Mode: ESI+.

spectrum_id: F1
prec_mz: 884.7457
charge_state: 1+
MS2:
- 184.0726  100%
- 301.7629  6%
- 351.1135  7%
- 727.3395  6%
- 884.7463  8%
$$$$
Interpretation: Likely the lipid PC O-44:2 (C52H102NO7P, [M+H]+). Estimated probability 0.81.

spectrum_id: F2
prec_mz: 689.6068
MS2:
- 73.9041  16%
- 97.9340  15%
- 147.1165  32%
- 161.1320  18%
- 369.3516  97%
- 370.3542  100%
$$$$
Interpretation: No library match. No confident formula.

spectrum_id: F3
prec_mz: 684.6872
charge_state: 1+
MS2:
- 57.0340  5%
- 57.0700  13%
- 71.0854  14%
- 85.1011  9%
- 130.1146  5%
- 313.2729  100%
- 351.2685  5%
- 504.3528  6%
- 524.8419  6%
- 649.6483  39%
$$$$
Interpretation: Assigned ions: 649.6483 C43H85O3+, 313.2729 C19H37O3+. Ion C43H90NO4+, likely [M+NH4]+ of C43H86O4; structure open. Class: Glycerolipids. Estimated probability 0.97.

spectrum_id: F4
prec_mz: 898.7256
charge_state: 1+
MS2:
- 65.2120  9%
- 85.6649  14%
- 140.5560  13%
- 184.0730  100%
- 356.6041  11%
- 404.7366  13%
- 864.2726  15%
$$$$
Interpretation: Ion C52H101NO8P+, likely [M+H]+ of C52H100NO8P; structure open. Estimated probability 0.81.

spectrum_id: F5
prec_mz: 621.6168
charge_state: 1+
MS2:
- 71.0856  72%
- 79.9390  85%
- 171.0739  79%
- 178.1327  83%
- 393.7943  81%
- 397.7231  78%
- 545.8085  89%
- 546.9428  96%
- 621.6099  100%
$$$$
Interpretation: Likely inorganic or metal-containing ion. Estimated probability 0.65.

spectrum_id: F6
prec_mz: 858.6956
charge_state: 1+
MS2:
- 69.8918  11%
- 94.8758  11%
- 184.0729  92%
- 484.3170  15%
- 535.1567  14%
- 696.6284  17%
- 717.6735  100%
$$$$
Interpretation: Fragment formulas: 717.6735 C47H89O4+, 184.0729 C5H15NO4P+. Tentative composition C49H97NO8P+. Class: Glycerophospholipids. Estimated probability 0.80.

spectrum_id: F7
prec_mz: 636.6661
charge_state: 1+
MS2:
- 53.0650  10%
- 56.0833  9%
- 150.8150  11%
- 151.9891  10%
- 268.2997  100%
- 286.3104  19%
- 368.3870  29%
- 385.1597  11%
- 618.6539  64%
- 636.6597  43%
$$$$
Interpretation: Fragments: 618.6539 C42H84NO+, 368.3870 C24H50NO+, 286.3104 C18H40NO+, 268.2997 C18H38N+. [M+H]+ of C42H85NO2; a weak lead is N-[(2S,3R)-3-hydroxyoctadecan-2-yl]tetracosanamide, CCCCCCCCCCCCCCCCCCCCCCCC(=O)NC(C)C(O)CCCCCCCCCCCCCCC or something close to it. Estimated probability 0.52.
Candidates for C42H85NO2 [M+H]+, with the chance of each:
- 52% N-[(2S,3R)-3-hydroxyoctadecan-2-yl]tetracosanamide, CCCCCCCCCCCCCCCCCCCCCCCC(=O)NC(C)C(O)CCCCCCCCCCCCCCC
- 5% N-(1-hydroxyoctadecan-2-yl)tetracosanamide, CCCCCCCCCCCCCCCCCCCCCCCC(=O)NC(CO)CCCCCCCCCCCCCCCC
- 43% none of these

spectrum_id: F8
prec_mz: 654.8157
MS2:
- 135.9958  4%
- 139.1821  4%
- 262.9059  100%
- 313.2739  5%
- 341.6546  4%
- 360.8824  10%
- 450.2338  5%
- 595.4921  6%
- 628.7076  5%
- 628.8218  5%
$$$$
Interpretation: Likely inorganic or metal-containing ion. Estimated probability 0.80.

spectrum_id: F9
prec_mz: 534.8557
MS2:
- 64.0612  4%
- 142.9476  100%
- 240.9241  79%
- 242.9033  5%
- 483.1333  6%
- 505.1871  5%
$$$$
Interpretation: Likely inorganic or metal-containing ion. Estimated probability 0.65.

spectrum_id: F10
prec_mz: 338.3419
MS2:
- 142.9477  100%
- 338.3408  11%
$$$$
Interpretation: Tentative composition C22H44NO+. Much of the strong signal is not assigned to this ion.

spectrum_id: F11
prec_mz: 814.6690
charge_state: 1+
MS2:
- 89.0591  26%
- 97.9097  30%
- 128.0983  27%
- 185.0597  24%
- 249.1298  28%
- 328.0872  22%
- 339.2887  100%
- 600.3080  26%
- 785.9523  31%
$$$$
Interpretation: Fragments: 339.2887 C21H39O3+, 185.0597 C12H9O2+. Tentative composition C47H93NO7P+.

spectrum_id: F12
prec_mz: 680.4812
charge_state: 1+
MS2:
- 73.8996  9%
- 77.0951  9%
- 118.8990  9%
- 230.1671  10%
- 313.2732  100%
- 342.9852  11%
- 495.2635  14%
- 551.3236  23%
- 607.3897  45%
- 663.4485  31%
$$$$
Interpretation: Tentative composition C42H67NO4P+. A better scan would help confirm this.

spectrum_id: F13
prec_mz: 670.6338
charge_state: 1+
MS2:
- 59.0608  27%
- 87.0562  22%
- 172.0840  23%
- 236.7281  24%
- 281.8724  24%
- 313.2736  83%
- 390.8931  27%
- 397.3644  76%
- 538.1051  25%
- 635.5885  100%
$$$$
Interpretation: Peaks explained: 397.3644 C25H49O3+, 313.2736 C19H37O3+. Tentative composition C41H84NO5+.

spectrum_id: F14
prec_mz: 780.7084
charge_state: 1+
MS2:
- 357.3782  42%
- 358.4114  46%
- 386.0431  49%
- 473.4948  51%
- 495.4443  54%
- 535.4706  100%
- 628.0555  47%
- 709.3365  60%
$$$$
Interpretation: Tentative composition C48H94NO6+.

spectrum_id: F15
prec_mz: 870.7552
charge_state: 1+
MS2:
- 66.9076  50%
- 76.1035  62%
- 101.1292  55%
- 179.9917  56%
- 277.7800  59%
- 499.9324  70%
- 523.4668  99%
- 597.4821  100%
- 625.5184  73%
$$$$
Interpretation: Ion formula C55H100NO6+; adduct and structure open. Much of the strong signal is not assigned to this ion.

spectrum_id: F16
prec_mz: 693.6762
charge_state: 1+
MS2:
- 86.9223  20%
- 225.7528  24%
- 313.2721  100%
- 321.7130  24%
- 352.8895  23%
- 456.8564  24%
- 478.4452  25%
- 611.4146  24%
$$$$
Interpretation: Tentative composition C45H89O4+. Much of the strong signal is not assigned to this ion.

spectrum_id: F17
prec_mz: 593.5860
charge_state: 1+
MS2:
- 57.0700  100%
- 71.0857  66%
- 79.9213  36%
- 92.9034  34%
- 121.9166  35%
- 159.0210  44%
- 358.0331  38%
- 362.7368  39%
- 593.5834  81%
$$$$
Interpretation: Fragment formulas: 71.0857 C5H11+, 57.0700 C4H9+. Tentative composition C39H77O3+.

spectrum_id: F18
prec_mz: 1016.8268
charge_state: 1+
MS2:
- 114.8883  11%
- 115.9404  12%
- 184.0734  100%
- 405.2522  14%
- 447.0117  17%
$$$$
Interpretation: Assigned ions: 405.2522 C24H38O3P+, 184.0734 C5H15NO4P+. Tentative composition C58H115NO10P+. Estimated probability 0.75.

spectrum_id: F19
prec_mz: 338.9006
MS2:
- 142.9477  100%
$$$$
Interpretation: Likely inorganic or metal-containing ion. Estimated probability 0.65.

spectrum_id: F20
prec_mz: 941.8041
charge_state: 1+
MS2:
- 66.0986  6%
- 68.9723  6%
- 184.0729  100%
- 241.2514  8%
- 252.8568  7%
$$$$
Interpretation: Assigned ions: 241.2514 C16H33O+, 184.0729 C5H15NO4P+. A weak lead: SM 50:2;O3, C55H109N2O7P, [M+H]+. Estimated probability 0.53.

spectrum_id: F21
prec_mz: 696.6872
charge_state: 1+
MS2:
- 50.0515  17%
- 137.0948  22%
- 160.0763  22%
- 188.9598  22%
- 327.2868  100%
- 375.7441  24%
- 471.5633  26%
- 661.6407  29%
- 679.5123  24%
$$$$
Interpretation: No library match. Ranked ion formulas (unconfirmed): C44H90NO4+ 0.10.

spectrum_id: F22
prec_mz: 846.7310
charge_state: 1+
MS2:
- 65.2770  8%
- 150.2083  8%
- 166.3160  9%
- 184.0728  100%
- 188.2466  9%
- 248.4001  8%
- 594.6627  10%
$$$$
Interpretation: Ion C49H101NO7P+, likely [M+H]+ of C49H100NO7P; structure open. A better scan would help confirm this. Estimated probability 0.75.

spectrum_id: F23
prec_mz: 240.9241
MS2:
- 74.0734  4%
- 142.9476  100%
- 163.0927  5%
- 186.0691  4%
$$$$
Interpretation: Likely inorganic or metal-containing ion. Estimated probability 0.65.

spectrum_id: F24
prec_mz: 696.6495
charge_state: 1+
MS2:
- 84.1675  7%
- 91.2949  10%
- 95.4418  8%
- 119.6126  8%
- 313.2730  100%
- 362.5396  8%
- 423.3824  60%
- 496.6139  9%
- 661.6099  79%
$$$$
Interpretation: Fragment formulas: 661.6099 C43H81O4+, 313.2730 C19H37O3+. Tentative composition C43H86NO5+.

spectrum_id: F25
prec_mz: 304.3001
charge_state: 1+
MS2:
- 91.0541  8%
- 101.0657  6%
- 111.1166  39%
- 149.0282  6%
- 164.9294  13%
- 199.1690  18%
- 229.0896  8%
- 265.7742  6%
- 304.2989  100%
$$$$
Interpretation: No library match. No confident formula.

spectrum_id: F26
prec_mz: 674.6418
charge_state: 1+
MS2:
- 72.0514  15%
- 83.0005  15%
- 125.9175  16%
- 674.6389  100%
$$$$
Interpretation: Ion formula C42H85NNaO3+; adduct and structure open. This ion alone may not settle the call.

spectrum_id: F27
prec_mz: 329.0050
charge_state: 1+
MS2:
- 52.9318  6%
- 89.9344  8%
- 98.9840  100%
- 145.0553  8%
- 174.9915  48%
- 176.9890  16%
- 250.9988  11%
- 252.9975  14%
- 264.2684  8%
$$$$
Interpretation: Tentative composition C9H19Cl3O4P+. What was isolated is the M+2 isotope of that ion.

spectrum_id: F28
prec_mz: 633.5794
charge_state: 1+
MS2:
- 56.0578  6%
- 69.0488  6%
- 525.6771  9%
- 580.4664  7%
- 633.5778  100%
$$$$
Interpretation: Ion formula C39H78NaO4+; adduct and structure open. This ion alone may not settle the call.

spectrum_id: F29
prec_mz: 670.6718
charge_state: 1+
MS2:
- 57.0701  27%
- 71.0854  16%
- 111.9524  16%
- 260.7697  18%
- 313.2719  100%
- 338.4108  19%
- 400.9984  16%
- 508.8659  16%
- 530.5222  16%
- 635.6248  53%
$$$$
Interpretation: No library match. No confident formula.

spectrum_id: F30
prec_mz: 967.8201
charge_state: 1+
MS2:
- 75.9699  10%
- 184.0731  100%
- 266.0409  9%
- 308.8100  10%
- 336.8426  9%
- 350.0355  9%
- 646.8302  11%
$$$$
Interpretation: Main product ions: 266.0409 C8H13NO7P+, 184.0731 C5H15NO4P+. Tentative composition C57H112N2O7P+.

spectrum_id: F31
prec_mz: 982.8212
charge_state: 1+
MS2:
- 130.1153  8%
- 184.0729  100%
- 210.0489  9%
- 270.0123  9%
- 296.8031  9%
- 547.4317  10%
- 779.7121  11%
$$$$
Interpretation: Main product ions: 547.4317 C34H59O5+, 184.0729 C5H15NO4P+. A weak lead: PC 50:2, C58H112NO8P, [M+H]+. Estimated probability 0.59.

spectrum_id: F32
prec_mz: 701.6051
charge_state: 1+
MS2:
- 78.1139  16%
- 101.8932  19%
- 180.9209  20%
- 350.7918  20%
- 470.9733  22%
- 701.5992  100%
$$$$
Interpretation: Ion formula C43H82NaO5+; adduct and structure open. This ion alone may not settle the call.

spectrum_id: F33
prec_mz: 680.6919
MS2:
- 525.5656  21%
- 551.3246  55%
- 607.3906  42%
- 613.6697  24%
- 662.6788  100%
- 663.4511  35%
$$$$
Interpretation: Ion C44H90NO3+, likely [M+H]+ of C44H89NO3; structure open.

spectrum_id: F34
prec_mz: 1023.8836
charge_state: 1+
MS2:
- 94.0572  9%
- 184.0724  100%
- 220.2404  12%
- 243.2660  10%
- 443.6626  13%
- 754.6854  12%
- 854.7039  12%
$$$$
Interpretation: Tentative composition C61H120N2O7P+. Estimated probability 0.63.

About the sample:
Source: Homo sapiens
Instrument: Thermo Q Exactive Orbitrap
Genotype: empty vector control
Extract: butanol-methanol 1:1
Material: prostate cancer cells
Strain: CWR22res
This injection: condition: CWR22res_EV; chromatography: Reversed phase; Acquity CSH C18 (100 x 2.1mm, 1.7um)
Dataset: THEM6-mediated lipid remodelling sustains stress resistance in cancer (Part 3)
